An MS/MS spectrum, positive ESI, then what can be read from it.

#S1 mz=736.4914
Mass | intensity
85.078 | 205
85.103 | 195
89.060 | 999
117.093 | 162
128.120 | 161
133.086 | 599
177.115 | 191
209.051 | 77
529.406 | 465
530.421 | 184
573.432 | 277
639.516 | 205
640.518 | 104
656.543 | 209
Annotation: Ion formula probably C34H74NO13S+. This scan alone may not settle the call. Eluted at 6.9 min.

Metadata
Listed for the study as a whole: Homo sapiens, environmental samples
Acquired on: Orbitrap (Q-Exactive)
Study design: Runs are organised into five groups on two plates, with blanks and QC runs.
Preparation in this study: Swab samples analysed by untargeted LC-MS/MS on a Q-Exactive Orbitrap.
Run details: material: swab
